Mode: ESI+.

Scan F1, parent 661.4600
57.0706	54	C4H9+
59.0499	48	C3H7O+
69.0453	26
69.0704	23	C5H9+
71.0862	25	C5H11+
73.0285	166	C3H5O2+
81.0705	50	C6H9+
85.1018	23	C6H13+
89.0604	62
97.0656	55	C6H9O+
107.0863	26	C8H11+
149.0974	26
223.0937	154	C10H16NaO4+
233.0784	23	C11H14NaO4+
317.1768	25	C19H25O4+
349.1618	133
350.1697	47
377.1976	49
377.2352	84	C22H33O5+
619.4380	40
620.4492	57
661.4634	999	precursor
Interpretation: C37H66NaO8+; most likely C37H66O8 as [M+Na]+. No structure assigned. This ion alone may not settle the call. Confidence 0.79. Retention 6.2 min.

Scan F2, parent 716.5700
60.0447	25
67.0545	27
81.0699	36
82.0651	25
83.0857	25
93.0698	25
95.0853	34
97.1011	24
121.1026	24
252.2680	167	C17H34N+
253.2711	38
264.2415	50
264.2678	999	C18H34N+
265.2712	207
272.2584	34
282.2784	60	C18H36NO+
506.4933	39
518.4929	136	C34H64NO2+ (C6H14O7 lost)
519.4961	64
520.5058	28
536.5041	71	C34H66NO3+ (C6H12O6 lost)
537.5074	34
Interpretation: Probably HexCer 34:1;O3, C40H77NO9, as [M+H]+. Confidence 0.73. Retention 6.2 min.

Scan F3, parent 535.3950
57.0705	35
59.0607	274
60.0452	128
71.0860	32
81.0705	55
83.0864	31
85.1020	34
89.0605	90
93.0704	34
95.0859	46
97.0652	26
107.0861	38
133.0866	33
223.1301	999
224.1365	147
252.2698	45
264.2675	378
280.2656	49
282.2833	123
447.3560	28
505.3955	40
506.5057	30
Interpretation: Low-mass fragments fit 89.0605 C4H9O2+, 81.0705 C6H9+, 60.0452 C2H6NO+, 59.0607 C2H7N2+. Formula: undetermined. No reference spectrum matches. Retention 6.2 min.

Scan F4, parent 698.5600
59.0499	69	C3H7O+
59.0610	61
81.0707	138	C6H9+
83.0863	75	C6H11+
93.0701	114	C7H9+
95.0498	61	C6H7O+
95.0854	125	C7H11+
97.0656	61	C6H9O+
99.0439	173	C5H7O2+
107.0865	97	C8H11+
109.0659	93	C7H9O+
111.0815	75	C7H11O+
133.1024	64	C10H13+
149.0980	116
167.1094	72
252.2677	148	C17H34N+
264.2676	999	C18H34N+
265.2709	188
282.2826	61
415.2075	201
518.4943	160	C34H64NO2+ (C6H12O6 lost)
519.5086	79
Interpretation: Ion formula probably C40H76NO8+. This ion alone may not settle the call. Confidence 0.78. Retention 6.2 min.

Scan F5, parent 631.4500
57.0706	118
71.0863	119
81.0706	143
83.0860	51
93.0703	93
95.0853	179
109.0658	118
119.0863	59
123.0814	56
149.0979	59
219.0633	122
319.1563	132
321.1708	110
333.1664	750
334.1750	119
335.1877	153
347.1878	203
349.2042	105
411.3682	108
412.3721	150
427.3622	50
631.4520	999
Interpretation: Low-mass fragments fit 119.0863 C9H11+, 109.0658 C7H9O+, 95.0853 C7H11+, 93.0703 C7H9+, 83.0860 C6H11+, 81.0706 C6H9+, 71.0863 C5H11+, 57.0706 C4H9+. Formula: undetermined. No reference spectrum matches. Retention 6.2 min.

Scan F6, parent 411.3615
57.0703	60	C4H9+
69.0702	25	C5H9+
71.0856	30	C5H11+
72.0810	252
81.0699	237	C6H9+
83.0864	18	C6H11+
85.1020	18	C6H13+
91.0541	152	C7H7+
93.0698	22	C7H9+
95.0855	46	C7H11+
97.1013	21	C7H13+
107.0491	41	C7H7O+
107.0867	21	C8H11+
109.1010	23	C8H13+
135.1186	19
157.1009	45	C12H13+
159.1187	17
163.1502	17
300.2003	17
320.2578	107
393.3575	18
411.3618	999	precursor
Interpretation: C29H47O+; most likely C29H46O as [M+H]+. No structure assigned. Class: Steroids and steroid derivatives. This scan alone may not settle the call. Confidence 0.81. Retention 6.2 min.
Chance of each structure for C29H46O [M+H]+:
  Stigmasta-3,5-dien-7-one, CCC(CCC(C)C1CCC2C3C(=O)C=C4C=CCCC4(C)C3CCC12C)C(C)C (0.48)
  Stigmasta-4,6-dien-3-one, CCC(CCC(C)C1CCC2C3C=CC4=CC(=O)CCC4(C)C3CCC12C)C(C)C (0.05)
  CCC(CCC(C)C1CCC2C3CC(=O)C4=CC=CCC4(C)C3CCC12C)C(C)C (0.04)
  not listed (0.43)

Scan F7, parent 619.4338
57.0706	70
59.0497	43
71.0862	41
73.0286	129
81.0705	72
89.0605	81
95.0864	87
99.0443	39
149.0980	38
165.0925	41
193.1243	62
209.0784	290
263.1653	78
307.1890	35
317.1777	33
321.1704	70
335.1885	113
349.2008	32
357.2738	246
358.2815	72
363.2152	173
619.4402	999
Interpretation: Low-mass fragments fit 95.0864 C7H11+, 89.0605 C4H9O2+, 81.0705 C6H9+, 73.0286 C3H5O2+, 71.0862 C5H11+, 59.0497 C3H7O+, 57.0706 C4H9+. Often a marker: 89.0605 (polyethylene glycol unit); isomers are possible. Formula: undetermined. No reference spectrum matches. Retention 6.2 min.

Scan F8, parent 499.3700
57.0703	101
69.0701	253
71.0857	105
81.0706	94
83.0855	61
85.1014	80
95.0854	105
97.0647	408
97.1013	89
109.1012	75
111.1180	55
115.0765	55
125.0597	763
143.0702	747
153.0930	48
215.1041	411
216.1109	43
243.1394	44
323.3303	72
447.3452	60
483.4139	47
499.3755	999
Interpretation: Low-mass fragments fit 115.0765 C6H11O2+, 111.1180 C8H15+, 109.1012 C8H13+, 97.1013 C7H13+, 95.0854 C7H11+, 85.1014 C6H13+, 83.0855 C6H11+, 81.0706 C6H9+, 71.0857 C5H11+, 69.0701 C5H9+, 57.0703 C4H9+. Formula: undetermined. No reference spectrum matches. Retention 6.3 min.

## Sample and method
Organism or sample type: Homo sapiens
Mass spectrometer: Q Exactive
Preparation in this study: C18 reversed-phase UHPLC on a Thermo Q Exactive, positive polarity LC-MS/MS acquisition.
Material: feces
Method: C18 RP-UHPLC, positive mode, Q Exactive
Study: ONR HumanStudy
Keywords: Sleep
